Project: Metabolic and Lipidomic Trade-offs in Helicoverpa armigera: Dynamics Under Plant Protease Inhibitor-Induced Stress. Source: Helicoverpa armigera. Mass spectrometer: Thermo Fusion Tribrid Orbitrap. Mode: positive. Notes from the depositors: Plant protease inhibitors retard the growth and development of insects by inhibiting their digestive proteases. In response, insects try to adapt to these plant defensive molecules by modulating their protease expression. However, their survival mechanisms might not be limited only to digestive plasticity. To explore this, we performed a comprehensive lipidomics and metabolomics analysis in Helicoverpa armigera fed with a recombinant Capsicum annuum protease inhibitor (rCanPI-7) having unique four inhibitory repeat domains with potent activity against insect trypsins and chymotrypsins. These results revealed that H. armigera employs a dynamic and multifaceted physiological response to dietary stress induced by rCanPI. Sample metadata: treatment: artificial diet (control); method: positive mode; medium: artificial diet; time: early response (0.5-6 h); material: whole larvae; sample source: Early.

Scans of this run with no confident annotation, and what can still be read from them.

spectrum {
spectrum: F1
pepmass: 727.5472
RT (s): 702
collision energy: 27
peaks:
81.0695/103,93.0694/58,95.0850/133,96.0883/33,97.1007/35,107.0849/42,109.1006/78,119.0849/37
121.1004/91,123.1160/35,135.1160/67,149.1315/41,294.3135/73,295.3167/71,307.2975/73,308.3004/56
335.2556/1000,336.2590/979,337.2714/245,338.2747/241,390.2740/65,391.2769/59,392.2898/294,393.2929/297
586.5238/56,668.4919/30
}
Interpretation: Likely the lipid PE O-36:4 (C41H76NO7P, [M+H]+). What was isolated is the M+1 isotope of that ion.

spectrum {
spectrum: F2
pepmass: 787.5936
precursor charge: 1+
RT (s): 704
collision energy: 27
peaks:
184.0722/1000 <C5H15NO4P+>,185.0755/185,186.0763/60
}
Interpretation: A weak lead: PE 38:3, C43H80NO8P, [M+NH4]+. Another ion of the same compound would help confirm this.

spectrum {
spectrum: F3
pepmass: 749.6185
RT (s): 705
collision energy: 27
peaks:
184.0721/1000 <C5H15NO4P+>
}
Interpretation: Likely the lipid SM 36:0;O3 (C41H85N2O7P, [M+H]+).
